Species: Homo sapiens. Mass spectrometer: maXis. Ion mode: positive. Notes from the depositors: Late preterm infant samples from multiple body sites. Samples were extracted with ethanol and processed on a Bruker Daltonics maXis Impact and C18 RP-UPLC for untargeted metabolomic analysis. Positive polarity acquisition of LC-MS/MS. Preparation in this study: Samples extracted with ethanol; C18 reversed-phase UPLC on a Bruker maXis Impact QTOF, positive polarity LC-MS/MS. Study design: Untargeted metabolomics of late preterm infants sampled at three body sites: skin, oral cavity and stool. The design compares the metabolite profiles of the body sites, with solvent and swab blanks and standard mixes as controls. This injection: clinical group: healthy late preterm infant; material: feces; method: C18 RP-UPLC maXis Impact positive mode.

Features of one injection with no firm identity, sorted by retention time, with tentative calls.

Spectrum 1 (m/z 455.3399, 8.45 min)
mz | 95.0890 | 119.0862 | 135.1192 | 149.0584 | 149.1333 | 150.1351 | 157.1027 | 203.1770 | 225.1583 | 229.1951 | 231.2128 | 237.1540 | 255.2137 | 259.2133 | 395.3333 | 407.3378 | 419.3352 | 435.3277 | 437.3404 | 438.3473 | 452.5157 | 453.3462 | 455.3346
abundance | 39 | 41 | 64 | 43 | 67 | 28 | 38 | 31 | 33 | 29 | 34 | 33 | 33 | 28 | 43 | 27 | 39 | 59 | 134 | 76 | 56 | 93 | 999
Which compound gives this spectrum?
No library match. Formula: undetermined. Neutral losses: CH4S to 407.3378. Low-mass fragments fit 157.1027 C12H13+, 135.1192 C10H15+.

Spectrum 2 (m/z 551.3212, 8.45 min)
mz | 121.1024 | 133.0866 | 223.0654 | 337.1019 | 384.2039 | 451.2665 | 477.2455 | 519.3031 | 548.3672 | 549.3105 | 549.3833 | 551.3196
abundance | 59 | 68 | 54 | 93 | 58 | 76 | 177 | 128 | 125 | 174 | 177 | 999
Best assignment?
Tentative composition C28H48NaO9+. Another ion of the same compound would help confirm this.

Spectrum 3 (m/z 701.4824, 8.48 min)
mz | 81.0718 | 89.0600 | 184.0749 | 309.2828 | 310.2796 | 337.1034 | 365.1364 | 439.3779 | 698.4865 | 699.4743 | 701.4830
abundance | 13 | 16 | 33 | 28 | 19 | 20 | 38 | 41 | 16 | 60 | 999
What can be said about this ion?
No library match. Formula: undetermined. Low-mass fragments fit 89.0600 C4H9O2+, 81.0718 C6H9+.

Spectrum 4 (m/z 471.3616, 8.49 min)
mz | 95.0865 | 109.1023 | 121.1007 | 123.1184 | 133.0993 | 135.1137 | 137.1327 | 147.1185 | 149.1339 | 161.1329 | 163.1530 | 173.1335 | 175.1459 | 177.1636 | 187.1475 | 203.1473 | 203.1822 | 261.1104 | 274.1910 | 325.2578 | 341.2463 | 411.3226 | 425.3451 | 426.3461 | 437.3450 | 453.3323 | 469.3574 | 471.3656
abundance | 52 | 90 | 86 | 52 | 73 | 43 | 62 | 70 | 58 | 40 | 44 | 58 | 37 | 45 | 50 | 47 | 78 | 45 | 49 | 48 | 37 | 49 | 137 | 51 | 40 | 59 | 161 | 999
ion | C7H11+ | C8H13+ | C9H13+ | C9H15+ | C5H13N2O2+ | C5H15N2O2+ | C10H17+ | C11H15+ | C11H17+ | C12H17+ | - | C13H17+ | C8H19N2O2+ | C13H21+ | - | - | C15H23+ | - | - | C23H33O+ | C23H33O2+ | - | - | - | - | - | - | precursor
Best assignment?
Tentative composition C29H47N2O3+. Another ion of the same compound would help confirm this.

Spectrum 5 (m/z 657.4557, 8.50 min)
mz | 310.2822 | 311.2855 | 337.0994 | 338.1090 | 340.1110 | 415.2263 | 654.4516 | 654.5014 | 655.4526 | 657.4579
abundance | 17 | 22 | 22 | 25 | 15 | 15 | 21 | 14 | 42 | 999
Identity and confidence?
Composition C34H66NaO10+; not identified further. A better scan would help confirm this.

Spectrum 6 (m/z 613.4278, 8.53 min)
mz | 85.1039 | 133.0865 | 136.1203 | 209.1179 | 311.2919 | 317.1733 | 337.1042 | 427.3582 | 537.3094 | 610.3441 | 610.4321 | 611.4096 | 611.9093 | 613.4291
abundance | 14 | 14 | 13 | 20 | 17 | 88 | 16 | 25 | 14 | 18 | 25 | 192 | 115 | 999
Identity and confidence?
Tentative composition C32H62NaO9+. Another ion of the same compound would help confirm this.

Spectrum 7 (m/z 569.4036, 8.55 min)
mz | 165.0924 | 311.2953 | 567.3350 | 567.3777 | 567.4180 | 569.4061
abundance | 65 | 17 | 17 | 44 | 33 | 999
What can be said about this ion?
Composition C30H58NaO8+; not identified further. Another ion of the same compound would help confirm this.

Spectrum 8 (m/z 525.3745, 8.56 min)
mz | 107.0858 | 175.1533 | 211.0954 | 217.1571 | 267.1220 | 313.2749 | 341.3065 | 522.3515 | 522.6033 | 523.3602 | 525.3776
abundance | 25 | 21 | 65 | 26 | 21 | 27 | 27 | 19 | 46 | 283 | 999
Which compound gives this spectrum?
C28H54NaO7+; most likely C28H54O7 as [M+Na]+. No structure assigned.

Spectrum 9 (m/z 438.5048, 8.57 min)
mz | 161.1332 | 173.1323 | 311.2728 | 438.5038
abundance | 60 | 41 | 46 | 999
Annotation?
Tentative composition C30H64N+.

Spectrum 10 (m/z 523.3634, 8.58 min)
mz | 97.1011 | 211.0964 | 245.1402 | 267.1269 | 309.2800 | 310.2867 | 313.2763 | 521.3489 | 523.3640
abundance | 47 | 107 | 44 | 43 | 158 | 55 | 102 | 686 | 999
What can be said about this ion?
Composition C28H52NaO7+; not identified further. A better scan would help confirm this.

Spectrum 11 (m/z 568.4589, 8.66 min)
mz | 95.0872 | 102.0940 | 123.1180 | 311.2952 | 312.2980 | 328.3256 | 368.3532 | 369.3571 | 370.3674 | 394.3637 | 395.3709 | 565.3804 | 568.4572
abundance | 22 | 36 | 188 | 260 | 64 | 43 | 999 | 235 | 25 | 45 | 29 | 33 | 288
ion | - | - | C9H15+ | C20H39O2+ | - | C20H42NO2+ | C23H46NO2+ | - | - | - | - | - | precursor
Identity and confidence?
C33H62NO6+; most likely C33H61NO6 as [M+H]+. No structure assigned.
Structure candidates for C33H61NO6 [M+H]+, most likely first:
  CCCCCCCCCCCCCCCCCC(=O)OCCN1C(C)(C)CC(OC(=O)CCC(=O)O)CC1(C)C (in silico), p=0.21
  not listed, p=0.79

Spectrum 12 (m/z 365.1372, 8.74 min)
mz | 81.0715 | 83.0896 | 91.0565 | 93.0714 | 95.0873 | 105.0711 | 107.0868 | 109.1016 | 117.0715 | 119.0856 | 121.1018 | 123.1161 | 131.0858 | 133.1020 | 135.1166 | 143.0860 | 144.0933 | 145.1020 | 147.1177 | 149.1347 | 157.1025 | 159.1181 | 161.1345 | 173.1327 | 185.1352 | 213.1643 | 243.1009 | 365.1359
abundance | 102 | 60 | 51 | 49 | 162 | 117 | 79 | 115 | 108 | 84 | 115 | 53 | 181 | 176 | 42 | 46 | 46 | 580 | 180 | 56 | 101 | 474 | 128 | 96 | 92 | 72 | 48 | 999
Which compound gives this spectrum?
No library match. Formula candidates: C22H21O5+ (score 0.21, explains 97%). Low-mass fragments fit 149.1347 C11H17+, 107.0868 C8H11+, 95.0873 C7H11+, 93.0714 C7H9+, 81.0715 C6H9+.

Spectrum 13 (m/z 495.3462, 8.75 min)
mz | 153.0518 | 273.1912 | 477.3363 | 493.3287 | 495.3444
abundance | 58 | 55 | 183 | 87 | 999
ion | C6H10NaO3+ | - | C30H46NaO3+ | - | precursor
Annotation?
Tentative composition C30H48NaO4+.

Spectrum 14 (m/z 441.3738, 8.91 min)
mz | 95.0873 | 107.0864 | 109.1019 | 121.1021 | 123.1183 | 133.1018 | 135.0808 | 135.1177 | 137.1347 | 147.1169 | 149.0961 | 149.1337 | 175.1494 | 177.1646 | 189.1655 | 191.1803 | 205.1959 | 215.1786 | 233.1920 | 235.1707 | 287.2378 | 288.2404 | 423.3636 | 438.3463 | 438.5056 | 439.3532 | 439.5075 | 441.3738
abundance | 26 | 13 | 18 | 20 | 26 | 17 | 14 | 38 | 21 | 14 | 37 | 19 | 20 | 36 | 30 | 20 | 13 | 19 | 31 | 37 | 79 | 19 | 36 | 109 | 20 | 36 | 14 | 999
ion | C7H11+ | C8H11+ | C8H13+ | C9H13+ | C9H15+ | C10H13+ | C9H11O+ | C10H15+ | C10H17+ | C11H15+ | C10H13O+ | C11H17+ | C13H19+ | C13H21+ | C14H21+ | C14H23+ | C15H25+ | C16H23+ | C16H25O+ | C15H23O2+ | C20H31O+ | - | C30H47O+ | - | - | - | - | precursor
What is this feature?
[M+H]+ of C30H48O2, probably 11-oxo-alpha-amyrin, CC1CCC2(C)CCC3(C)C(=CC(=O)C4C5(C)CCC(O)C(C)(C)C5CCC43C)C2C1C. Likely class: Prenol lipids.
Structure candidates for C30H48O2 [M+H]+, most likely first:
  11-oxo-alpha-amyrin, CC1CCC2(C)CCC3(C)C(=CC(=O)C4C5(C)CCC(O)C(C)(C)C5CCC43C)C2C1C, p=0.70
  11-oxo-beta-amyrin, CC1(C)CCC2(C)CCC3(C)C(=CC(=O)C4C5(C)CCC(O)C(C)(C)C5CCC43C)C2C1, p=0.16
  not listed, p=0.14

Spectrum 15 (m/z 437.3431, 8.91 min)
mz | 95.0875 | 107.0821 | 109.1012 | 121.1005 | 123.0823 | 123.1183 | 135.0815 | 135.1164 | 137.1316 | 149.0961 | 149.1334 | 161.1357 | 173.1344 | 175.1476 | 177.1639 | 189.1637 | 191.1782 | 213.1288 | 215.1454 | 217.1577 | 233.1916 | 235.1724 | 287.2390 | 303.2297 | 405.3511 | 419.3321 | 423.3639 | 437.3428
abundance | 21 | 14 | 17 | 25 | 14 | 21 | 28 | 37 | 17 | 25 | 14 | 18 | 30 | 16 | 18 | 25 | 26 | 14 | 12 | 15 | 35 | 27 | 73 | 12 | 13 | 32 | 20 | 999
ion | C7H11+ | - | C8H13+ | C9H13+ | C8H11O+ | C9H15+ | C9H11O+ | C10H15+ | C10H17+ | C10H13O+ | C11H17+ | - | C13H17+ | C13H19+ | C13H21+ | C14H21+ | - | C15H17O+ | C15H19O+ | C15H21O+ | C16H25O+ | C15H23O2+ | C20H31O+ | - | - | C30H43O+ | - | precursor
What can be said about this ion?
Composition C30H45O2+; not identified further. Likely class: Prenol lipids. A better scan would help confirm this.
Structure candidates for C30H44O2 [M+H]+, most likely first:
  CC1CCC2(C)CCC3(C)C(=CC(=O)C4C5(C)C=CC(=O)C(C)(C)C5CCC43C)C2C1C (in silico), p=0.05
  CC1(C)CCC2(C)CCC3(C)C(=CC(=O)C4C5(C)C=CC(=O)C(C)(C)C5CCC43C)C2C1 (in silico), p=0.05
  not listed, p=0.90
